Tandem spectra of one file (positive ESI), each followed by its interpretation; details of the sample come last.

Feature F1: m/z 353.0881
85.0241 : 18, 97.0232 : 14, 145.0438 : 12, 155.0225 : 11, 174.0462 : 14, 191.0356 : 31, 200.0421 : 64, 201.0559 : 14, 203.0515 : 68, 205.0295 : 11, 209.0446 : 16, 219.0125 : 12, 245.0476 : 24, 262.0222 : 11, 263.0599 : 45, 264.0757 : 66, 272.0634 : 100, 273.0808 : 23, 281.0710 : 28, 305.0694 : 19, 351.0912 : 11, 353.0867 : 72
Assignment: Precursor loses C3H9NO2 to 262.0222, C6H10O5 to 191.0356. No formula scored well. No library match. It comes off at 0.2 min.

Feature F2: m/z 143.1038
83.0802 : 5, 85.0587 : 13, 97.0967 : 9, 107.0811 : 19, 125.0920 : 64 <C6H14NaO+ (H2O lost)>, 126.0939 : 4, 143.1040 : 100 <C6H16NaO2+ (precursor)>
Assignment: Tentative composition C6H16NaO2+. This ion alone may not settle the call. Confidence 0.82. It comes off at 1.5 min.

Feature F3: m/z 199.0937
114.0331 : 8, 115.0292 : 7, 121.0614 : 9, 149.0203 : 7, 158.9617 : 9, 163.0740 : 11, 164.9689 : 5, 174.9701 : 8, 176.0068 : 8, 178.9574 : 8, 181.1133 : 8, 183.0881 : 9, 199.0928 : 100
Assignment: Tentative composition C8H16NaO4+. This ion alone may not settle the call. It comes off at 1.2 min.

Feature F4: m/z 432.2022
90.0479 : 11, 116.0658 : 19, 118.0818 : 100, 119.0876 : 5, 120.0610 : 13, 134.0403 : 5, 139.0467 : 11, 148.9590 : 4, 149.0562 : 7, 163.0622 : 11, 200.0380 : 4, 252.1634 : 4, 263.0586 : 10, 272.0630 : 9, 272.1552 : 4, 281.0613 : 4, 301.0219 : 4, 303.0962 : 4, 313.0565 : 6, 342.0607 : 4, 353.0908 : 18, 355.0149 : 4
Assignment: Tentative composition C23H30NO7+. A better scan would help confirm this. Some main peaks are unassigned, so the spectrum may be mixed. It comes off at 0.3 min.

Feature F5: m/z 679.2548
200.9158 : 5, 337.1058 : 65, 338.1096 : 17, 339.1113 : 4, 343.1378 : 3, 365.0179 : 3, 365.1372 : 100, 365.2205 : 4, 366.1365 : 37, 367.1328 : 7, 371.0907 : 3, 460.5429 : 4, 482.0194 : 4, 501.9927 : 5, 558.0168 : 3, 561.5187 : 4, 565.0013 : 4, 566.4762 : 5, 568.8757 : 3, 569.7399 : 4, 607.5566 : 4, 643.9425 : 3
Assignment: Tentative formulas, best first: C31H44NaO15+ (64% of fragment height). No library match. It comes off at 0.2 min.

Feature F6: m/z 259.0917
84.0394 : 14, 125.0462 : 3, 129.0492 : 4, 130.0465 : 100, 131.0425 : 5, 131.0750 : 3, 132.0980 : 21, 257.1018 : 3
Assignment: The ion is C10H15N2O6+. It comes off at 0.4 min.

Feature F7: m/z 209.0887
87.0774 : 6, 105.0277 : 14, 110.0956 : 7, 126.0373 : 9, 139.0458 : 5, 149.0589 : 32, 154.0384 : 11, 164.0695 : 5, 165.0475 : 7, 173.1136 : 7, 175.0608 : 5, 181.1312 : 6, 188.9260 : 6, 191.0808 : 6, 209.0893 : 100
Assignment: Tentative composition C8H14N2NaO3+. A better scan would help confirm this. It comes off at 0.5 min.

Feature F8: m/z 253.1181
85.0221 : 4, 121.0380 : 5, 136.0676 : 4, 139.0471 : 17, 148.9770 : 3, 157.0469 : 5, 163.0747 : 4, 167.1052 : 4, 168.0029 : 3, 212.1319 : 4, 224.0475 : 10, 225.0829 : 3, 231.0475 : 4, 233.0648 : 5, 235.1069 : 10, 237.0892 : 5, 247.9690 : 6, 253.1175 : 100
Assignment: Tentative composition C12H17N2O4+. A better scan would help confirm this. It comes off at 0.8 min.

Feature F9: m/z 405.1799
163.0809 : 11, 199.0607 : 12, 207.0555 : 8 <C13H7N2O+>, 216.0078 : 8, 217.0749 : 27 <C15H9N2+>, 227.0564 : 13, 233.0681 : 7 <C15H9N2O+>, 235.0856 : 10 <C15H11N2O+>, 243.0494 : 8, 245.0668 : 100, 259.0860 : 8 <C17H11N2O+>, 263.0792 : 75 <C16H11N2O2+>, 269.0454 : 7, 271.1164 : 6, 303.0868 : 7, 314.9983 : 6, 341.1607 : 15, 352.9898 : 6, 358.1656 : 7, 359.1782 : 24, 375.2173 : 8, 378.8691 : 6
Assignment: Tentative composition C24H25N2O4+. A better scan would help confirm this. Confidence 0.76. It comes off at 1.5 min.

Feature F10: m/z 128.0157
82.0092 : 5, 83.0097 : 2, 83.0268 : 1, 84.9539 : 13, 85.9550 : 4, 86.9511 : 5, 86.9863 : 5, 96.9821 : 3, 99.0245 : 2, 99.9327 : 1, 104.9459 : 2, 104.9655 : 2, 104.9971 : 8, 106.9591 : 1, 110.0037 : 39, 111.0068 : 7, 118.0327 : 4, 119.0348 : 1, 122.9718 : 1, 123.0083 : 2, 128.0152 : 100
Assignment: [M+H]+ of C5H5NOS; best candidate, uncertain: Pyrithione, On1ccccc1=S. It comes off at 0.2 min.

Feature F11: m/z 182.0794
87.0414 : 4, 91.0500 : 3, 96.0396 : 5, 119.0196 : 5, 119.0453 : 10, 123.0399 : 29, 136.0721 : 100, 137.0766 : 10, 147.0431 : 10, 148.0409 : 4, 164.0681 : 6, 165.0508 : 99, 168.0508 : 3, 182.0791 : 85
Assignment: Tentative composition C9H12NO3+. A better scan would help confirm this. It comes off at 0.3 min.

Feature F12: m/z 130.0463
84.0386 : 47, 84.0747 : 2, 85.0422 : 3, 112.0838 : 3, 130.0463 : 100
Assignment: The ion is C3H9NNaO3+. A better scan would help confirm this. It comes off at 0.3 min.

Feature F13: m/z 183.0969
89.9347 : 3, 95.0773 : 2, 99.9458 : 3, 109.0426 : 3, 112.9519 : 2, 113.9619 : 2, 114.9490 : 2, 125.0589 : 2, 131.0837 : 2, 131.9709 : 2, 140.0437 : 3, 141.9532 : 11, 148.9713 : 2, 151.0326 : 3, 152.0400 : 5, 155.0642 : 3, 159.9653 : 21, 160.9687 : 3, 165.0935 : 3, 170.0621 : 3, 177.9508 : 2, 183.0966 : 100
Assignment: Likely inorganic or metal-containing ion. A better scan would help confirm this. Confidence 0.78. It comes off at 1.4 min.

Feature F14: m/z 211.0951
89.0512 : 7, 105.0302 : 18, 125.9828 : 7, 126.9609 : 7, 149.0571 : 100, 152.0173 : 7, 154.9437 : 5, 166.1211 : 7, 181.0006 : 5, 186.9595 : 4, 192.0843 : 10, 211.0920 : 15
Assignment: The ion is C11H15O4+. A better scan would help confirm this. Some main peaks are unassigned, so the spectrum may be mixed. It comes off at 0.8 min.

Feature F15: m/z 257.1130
121.0347 : 35, 125.0658 : 5, 128.0380 : 5, 160.0720 : 5, 165.0644 : 8 <C8H9N2O2+ (C3H8O3 lost)>, 178.0869 : 8 <C10H12NO2+ (CH5NO3 lost)>, 182.9979 : 6, 189.0639 : 10 <C10H9N2O2+ (CH8O3 lost)>, 192.2177 : 7, 207.0746 : 21 <C10H11N2O3+ (CH6O2 lost)>, 211.0684 : 6 <C9H11N2O4+ (C2H6O lost)>, 213.9664 : 5, 219.0563 : 8, 225.0947 : 5, 226.1036 : 6, 231.0172 : 7, 238.1038 : 19, 239.1007 : 100 <C11H15N2O4+ (H2O lost)>, 240.0796 : 6, 240.0996 : 5, 247.9735 : 7, 257.1141 : 59 <C11H17N2O5+ (precursor)>
Assignment: Tentative composition C11H17N2O5+. Confidence 0.58. It comes off at 0.5 min.
Chance of each structure for C11H16N2O5 [M+H]+: 0.09 COc1cc([N+](=O)[O-])c(OC)cc1C(O)C(C)N (in silico); 0.04 COc1cc(C(O)C(C)N)c(OC)c([N+](=O)[O-])c1 (in silico); 0.87 something else

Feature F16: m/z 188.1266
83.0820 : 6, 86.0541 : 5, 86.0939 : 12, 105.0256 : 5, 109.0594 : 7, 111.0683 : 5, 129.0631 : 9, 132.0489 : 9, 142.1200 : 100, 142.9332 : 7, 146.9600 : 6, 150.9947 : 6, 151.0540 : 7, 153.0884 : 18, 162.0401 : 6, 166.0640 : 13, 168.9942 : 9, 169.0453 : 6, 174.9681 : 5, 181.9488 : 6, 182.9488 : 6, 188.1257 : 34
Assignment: Tentative composition C9H18NO3+. A better scan would help confirm this. It comes off at 0.5 min.

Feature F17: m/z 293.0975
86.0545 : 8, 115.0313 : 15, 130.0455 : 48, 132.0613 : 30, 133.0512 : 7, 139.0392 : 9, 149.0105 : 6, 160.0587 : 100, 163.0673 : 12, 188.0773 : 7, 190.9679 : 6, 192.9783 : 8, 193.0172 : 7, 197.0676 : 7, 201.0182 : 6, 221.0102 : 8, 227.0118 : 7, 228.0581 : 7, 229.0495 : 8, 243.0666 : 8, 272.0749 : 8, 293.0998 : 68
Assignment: [M+H]+ of C10H16N2O8; best candidate, uncertain: EDTA, O=C(O)CN(CCN(CC(=O)O)CC(=O)O)CC(=O)O. It comes off at 0.3 min.

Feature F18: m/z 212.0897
87.0395 : 6, 89.0558 : 5, 105.0302 : 28, 106.9798 : 5, 114.0264 : 5, 126.0515 : 12, 127.0486 : 6, 149.0581 : 100 <C9H9O2+ (CH5NO2 lost)>, 150.0598 : 14, 154.0531 : 7, 163.0704 : 6, 164.0287 : 6, 166.0863 : 5 <C9H12NO2+ (CH2O2 lost)>, 172.9915 : 5, 175.0780 : 7, 177.0592 : 7, 183.0675 : 6, 195.0747 : 12, 199.9996 : 11, 201.0965 : 7, 209.0914 : 6, 212.0898 : 81 <C10H14NO4+ (precursor)>
Assignment: C10H14NO4+; most likely C10H10O4 as [M+NH4]+. No structure assigned. Confidence 0.73. It comes off at 0.5 min.
Chance of each structure for C10H10O4 [M+NH4]+: 0.19 2-formyloxyethyl benzoate, O=COCCOC(=O)c1ccccc1 (in silico); 0.81 something else

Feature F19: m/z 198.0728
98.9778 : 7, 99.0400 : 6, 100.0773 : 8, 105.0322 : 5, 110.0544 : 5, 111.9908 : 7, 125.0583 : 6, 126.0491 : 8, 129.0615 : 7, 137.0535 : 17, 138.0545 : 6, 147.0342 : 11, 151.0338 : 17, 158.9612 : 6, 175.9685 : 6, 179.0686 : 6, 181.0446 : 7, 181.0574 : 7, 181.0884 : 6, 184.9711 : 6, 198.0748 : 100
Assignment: Tentative composition C7H13NNaO4+. A better scan would help confirm this. It comes off at 0.5 min.

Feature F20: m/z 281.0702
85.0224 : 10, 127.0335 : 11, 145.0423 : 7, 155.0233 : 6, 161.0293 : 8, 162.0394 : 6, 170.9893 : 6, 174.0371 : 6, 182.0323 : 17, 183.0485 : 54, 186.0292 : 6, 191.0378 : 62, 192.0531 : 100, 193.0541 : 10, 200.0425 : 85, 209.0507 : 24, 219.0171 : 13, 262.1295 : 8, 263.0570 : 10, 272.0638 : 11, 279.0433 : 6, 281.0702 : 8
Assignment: Reads as calcium adduct ion (CaC12H17O5+). Confidence 0.55. It comes off at 0.3 min.

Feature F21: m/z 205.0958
144.0775 : 7, 146.0559 : 18, 146.0822 : 3, 188.0690 : 100 <C11H10NO2+ (NH3 lost)>, 189.0719 : 12
Assignment: Likely Tryptophan, NC(Cc1c[nH]c2ccccc12)C(=O)O (C11H12N2O2, [M+H]+). A better scan would help confirm this. Confidence 0.72. It comes off at 1.3 min.
Chance of each structure for C11H12N2O2 [M+H]+: 0.72 Tryptophan, NC(Cc1c[nH]c2ccccc12)C(=O)O; 0.28 something else

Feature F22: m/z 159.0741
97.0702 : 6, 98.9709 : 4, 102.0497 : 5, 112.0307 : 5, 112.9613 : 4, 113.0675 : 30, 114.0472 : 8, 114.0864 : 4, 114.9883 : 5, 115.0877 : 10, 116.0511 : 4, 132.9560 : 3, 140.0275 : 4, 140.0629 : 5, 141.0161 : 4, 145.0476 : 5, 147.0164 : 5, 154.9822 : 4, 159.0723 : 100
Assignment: Precursor loses CH2O2 to 113.0675. No formula scored well. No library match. It comes off at 0.3 min.

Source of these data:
Species: Homo sapiens
Instrument: maXis
Study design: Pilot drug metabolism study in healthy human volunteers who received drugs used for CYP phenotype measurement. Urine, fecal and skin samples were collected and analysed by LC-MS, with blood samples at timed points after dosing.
This injection: clinical group: healthy; material: skin
Project: DrugMetabolism
Repository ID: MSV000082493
